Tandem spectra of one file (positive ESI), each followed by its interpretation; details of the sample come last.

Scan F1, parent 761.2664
* [117.070, 200] C9H9+
* [119.052, 272]
* [125.058, 298]
* [129.052, 200]
* [143.081, 240]
* [177.055, 999] C10H9O3+
* [191.075, 211]
* [193.087, 307] C11H13O3+
* [207.064, 516] C11H11O4+
* [287.094, 327]
* [295.066, 211] C10H15O10+
* [317.071, 206] C9H17O12+
* [322.081, 255]
* [325.074, 516]
* [325.110, 232]
* [337.070, 727] C19H13O6+
* [395.169, 211] C20H27O8+
* [405.149, 240] C28H21O3+
* [421.098, 330] C16H21O13+
* [457.117, 385] C16H25O15+
* [458.119, 235] C23H22O10+•
* [491.273, 200]
* [725.234, 426]
* [726.246, 258]
* [743.259, 356]
* [745.277, 226]
* [759.304, 313]
* [761.267, 625] C37H45O17+ (precursor)
Call: C37H45O17+; most likely C37H44O17 as [M+H]+. No structure assigned. A better scan would help confirm this. Estimated probability 0.73. It comes off at 3.4 min.

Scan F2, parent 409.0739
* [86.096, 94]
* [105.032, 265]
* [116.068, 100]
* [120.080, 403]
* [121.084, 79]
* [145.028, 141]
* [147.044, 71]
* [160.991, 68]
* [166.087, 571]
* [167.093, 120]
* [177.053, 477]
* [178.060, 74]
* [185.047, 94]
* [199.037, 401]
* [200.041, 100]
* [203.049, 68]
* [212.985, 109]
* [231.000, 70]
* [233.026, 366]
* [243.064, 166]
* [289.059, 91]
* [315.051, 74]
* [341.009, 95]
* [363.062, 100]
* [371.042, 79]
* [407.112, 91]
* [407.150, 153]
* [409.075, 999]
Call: Fragments with one fitting formula: 120.080 C8H10N+, 86.096 C5H12N+. Often a marker: 120.080 (phenylalanine immonium), 86.096 (leucine or isoleucine immonium); isomers are possible. No formula scored well. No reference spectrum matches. It comes off at 0.6 min.

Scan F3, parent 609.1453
* [85.028, 29]
* [97.027, 16]
* [99.044, 22]
* [103.038, 30]
* [127.039, 156] C6H7O3+
* [128.046, 25]
* [145.050, 89] C6H9O4+
* [147.046, 17]
* [163.064, 24]
* [177.054, 43] C10H9O3+
* [187.060, 33]
* [205.071, 18]
* [207.066, 19]
* [219.101, 27]
* [229.048, 18]
* [247.130, 27]
* [271.080, 31]
* [289.092, 17]
* [303.051, 999] C15H11O7+
* [304.053, 175]
* [305.055, 25]
* [307.104, 16]
* [345.064, 20]
* [349.143, 35]
* [351.143, 123] C18H23O7+
* [352.147, 22]
* [606.185, 16]
* [609.148, 19] C27H29O16+ (precursor)
Call: Tentatively CC(O)(CC(=O)O)CC(=O)OCC1OC(Oc2c(-c3ccc(O)c(O)c3)oc3cc(O)cc(O)c3c2=O)C(O)C(O)C1O or a related isomer (C27H28O16, [M+H]+). Estimated probability 0.52. It comes off at 2.6 min.
Possible structures for C27H28O16 [M+H]+ (probability): CC(O)(CC(=O)O)CC(=O)OCC1OC(Oc2c(-c3ccc(O)c(O)c3)oc3cc(O)cc(O)c3c2=O)C(O)C(O)C1O 0.35; not listed 0.65

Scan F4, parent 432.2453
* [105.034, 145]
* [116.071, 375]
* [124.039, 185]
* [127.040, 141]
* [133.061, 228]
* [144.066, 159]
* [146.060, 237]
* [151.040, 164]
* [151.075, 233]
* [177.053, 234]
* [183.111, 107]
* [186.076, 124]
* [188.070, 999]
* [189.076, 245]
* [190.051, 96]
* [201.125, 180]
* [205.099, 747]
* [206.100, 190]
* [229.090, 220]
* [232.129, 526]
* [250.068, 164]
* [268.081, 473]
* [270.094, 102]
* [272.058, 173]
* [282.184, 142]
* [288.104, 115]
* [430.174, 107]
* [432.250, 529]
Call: Fragments with one fitting formula: 144.066 C6H10NO3+, 116.071 C5H10NO2+. No formula scored well. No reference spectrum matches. It comes off at 1.2 min.

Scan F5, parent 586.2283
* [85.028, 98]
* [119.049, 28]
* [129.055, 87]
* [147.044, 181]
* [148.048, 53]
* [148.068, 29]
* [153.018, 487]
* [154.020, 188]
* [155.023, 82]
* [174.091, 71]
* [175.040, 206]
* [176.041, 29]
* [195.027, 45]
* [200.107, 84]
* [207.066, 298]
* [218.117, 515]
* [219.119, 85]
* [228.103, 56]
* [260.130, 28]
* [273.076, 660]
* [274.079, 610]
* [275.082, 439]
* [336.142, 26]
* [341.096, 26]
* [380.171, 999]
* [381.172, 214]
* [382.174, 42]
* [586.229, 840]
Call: Fragments with one fitting formula: 129.055 C6H9O3+, 85.028 C4H5O2+. No formula scored well. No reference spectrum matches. It comes off at 2.6 min.

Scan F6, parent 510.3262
* [85.026, 30]
* [121.101, 33] C9H13+
* [123.116, 28] C9H15+
* [127.042, 38] C9H5N+•
* [147.044, 78] C9H7O2+
* [151.033, 28]
* [160.077, 44]
* [177.054, 35] C10H9O3+
* [203.069, 35] C12H11O3+
* [207.067, 44] C14H9NO+•
* [223.091, 37]
* [245.085, 25]
* [251.069, 65]
* [263.093, 25]
* [281.078, 195]
* [282.084, 44]
* [289.055, 25]
* [294.244, 53]
* [295.250, 28]
* [299.086, 33]
* [312.255, 71]
* [330.262, 212] C18H36NO4+
* [331.263, 41]
* [348.274, 312] C18H38NO5+
* [349.274, 47] C22H37O3+
* [492.317, 35] C24H46NO9+ loss of H2O
* [508.190, 31]
* [510.326, 999] C24H48NO10+ (precursor)
Call: Ion formula C24H48NO10+; adduct and structure open. A better scan would help confirm this. Estimated probability 0.90. It comes off at 2.3 min.

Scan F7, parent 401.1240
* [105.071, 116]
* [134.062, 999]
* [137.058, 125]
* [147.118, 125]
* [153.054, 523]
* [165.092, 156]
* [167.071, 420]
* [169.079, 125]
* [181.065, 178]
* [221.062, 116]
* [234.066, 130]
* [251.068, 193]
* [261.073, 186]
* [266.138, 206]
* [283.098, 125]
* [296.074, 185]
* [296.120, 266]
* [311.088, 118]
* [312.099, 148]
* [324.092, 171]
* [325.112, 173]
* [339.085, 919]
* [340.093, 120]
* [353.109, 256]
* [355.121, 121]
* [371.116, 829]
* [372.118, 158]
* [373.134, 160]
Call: Tentative composition C21H21O8+. A better scan would help confirm this. It comes off at 3.6 min.

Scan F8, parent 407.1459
* [99.042, 138] C3H8NaO2+
* [123.117, 88] C9H15+
* [125.095, 112] C8H13O+
* [136.076, 130]
* [145.052, 106]
* [177.055, 144] C10H9O3+
* [188.035, 122]
* [203.055, 137] C8H11O6+
* [209.158, 122]
* [215.111, 88]
* [225.146, 99]
* [227.164, 95]
* [249.060, 89]
* [269.090, 227]
* [297.092, 414] C21H13O2+
* [298.086, 106]
* [299.108, 146] C21H15O2+
* [315.101, 287]
* [333.113, 149] C21H17O4+ loss of CH7NaO2
* [334.110, 154]
* [339.093, 123]
* [345.114, 97]
* [357.116, 100]
* [361.144, 88]
* [389.138, 999] C22H22NaO5+ loss of H2O
* [390.131, 116]
* [405.181, 92]
* [407.148, 472] C22H24NaO6+ (precursor)
Call: Tentative composition C22H24NaO6+. A better scan would help confirm this. Estimated probability 0.78. It comes off at 2.0 min.

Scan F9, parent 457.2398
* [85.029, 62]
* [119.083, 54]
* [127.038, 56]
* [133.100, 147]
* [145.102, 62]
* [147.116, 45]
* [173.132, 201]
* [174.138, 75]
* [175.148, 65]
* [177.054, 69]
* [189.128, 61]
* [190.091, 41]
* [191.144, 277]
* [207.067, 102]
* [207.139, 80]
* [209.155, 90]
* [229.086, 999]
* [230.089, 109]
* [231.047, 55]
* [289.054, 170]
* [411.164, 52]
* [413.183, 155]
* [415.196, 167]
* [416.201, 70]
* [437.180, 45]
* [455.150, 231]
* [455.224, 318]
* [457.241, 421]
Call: Fragments with one fitting formula: 173.132 C13H17+, 145.102 C11H13+, 85.029 C4H5O2+. No formula scored well. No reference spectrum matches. It comes off at 2.2 min.

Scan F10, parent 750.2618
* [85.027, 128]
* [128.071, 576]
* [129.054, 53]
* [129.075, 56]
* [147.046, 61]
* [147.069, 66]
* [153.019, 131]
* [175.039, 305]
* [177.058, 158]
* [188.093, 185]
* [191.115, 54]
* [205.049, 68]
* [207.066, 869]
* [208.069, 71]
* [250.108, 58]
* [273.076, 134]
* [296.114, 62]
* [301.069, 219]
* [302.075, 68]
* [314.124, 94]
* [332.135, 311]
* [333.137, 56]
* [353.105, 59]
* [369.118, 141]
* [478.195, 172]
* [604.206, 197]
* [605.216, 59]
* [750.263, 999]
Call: Losses from the precursor: C6H10O4 to 604.206. Fragments with one fitting formula: 128.071 C6H10NO2+. No formula scored well. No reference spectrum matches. It comes off at 2.7 min.

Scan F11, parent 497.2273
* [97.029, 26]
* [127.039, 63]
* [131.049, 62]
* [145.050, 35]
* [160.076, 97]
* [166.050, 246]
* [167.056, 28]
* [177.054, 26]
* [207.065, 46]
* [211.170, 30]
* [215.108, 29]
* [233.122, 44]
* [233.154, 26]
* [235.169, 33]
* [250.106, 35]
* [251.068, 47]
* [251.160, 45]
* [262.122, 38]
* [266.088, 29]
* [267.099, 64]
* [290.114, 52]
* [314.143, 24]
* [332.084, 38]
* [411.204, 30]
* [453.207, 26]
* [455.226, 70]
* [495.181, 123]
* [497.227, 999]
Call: Fragments with one fitting formula: 127.039 C6H7O3+, 97.029 C5H5O2+. No formula scored well. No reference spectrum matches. It comes off at 3.0 min.

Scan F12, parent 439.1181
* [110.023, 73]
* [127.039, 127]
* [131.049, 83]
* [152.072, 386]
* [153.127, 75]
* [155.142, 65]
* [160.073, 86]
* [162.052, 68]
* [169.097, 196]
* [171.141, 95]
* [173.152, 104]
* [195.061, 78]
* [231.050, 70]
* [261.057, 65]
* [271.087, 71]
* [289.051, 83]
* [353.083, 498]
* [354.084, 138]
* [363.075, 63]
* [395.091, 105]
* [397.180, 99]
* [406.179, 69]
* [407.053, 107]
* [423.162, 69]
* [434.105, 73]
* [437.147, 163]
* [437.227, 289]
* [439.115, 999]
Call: Fragments with one fitting formula: 127.039 C6H7O3+, 110.023 C5H4NO2+. No formula scored well. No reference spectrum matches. It comes off at 2.3 min.

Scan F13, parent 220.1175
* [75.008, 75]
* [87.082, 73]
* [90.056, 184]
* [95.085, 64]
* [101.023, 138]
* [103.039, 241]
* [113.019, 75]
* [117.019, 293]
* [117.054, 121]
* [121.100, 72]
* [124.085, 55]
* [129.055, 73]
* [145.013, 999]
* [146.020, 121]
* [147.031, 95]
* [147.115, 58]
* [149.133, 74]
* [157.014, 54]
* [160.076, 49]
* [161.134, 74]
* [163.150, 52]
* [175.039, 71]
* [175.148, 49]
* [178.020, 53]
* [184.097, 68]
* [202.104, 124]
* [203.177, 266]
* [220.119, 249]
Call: C9H18NO5+; most likely C9H17NO5 as [M+H]+. No structure assigned. It comes off at 0.7 min.

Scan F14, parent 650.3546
* [86.097, 94] C5H12N+
* [119.050, 42] C8H7O+
* [121.100, 55]
* [146.058, 176]
* [160.076, 90] C10H10NO+
* [164.075, 65]
* [177.055, 71] C10H9O3+
* [183.148, 352]
* [207.063, 185] C9H9N3O3+•
* [211.144, 191] C11H19N2O2+
* [212.156, 47] C16H20+•
* [229.086, 72] C14H13O3+
* [259.144, 122] C15H19N2O2+
* [270.119, 43] C10H16N5O4+
* [275.141, 100] C18H17N3+•
* [282.111, 59]
* [330.206, 43] C20H28NO3+
* [356.199, 89]
* [369.121, 75]
* [440.217, 164] C24H30N3O5+
* [441.217, 76] C28H29N2O3+
* [468.209, 44]
* [505.278, 52] C26H39N3O7+•
* [647.282, 48]
* [647.330, 112]
* [648.314, 65]
* [648.346, 44]
* [650.357, 999] C35H48N5O7+ (precursor)
Call: Tentative composition C35H48N5O7+. Estimated probability 0.57. It comes off at 3.2 min.

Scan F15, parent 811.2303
* [85.029, 93] C4H5O2+
* [109.028, 138] C6H5O2+
* [127.040, 392] C6H7O3+
* [145.049, 179] C6H9O4+
* [147.044, 94] C9H7O2+
* [153.018, 273] C7H5O4+
* [177.056, 135]
* [187.111, 71] C13H15O+
* [193.056, 82]
* [207.064, 232] C11H11O4+
* [213.038, 95] C9H9O6+
* [215.112, 79]
* [231.051, 272] C9H11O7+
* [237.079, 86]
* [249.062, 215]
* [251.127, 71] C14H19O4+
* [273.075, 999] C15H13O5+
* [274.084, 96]
* [300.158, 108]
* [315.090, 90]
* [375.088, 68] C22H15O6+
* [383.113, 99] C21H19O7+
* [393.108, 87]
* [401.124, 88] C21H21O8+
* [419.133, 66] C21H23O9+
* [665.172, 155] C30H33O17+
* [666.171, 138]
* [809.312, 75]
Call: C36H43O21+; most likely C36H42O21 as [M+H]+. No structure assigned. Class: Flavonoids. Estimated probability 0.85. It comes off at 3.3 min.

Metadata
Organism: Citrus sinensis
Acquired on: maXis 4G
Preparation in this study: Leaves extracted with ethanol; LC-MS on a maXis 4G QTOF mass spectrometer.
Method: maXis 4G LC-MS
Extract: ethanol
Material: leaf
Data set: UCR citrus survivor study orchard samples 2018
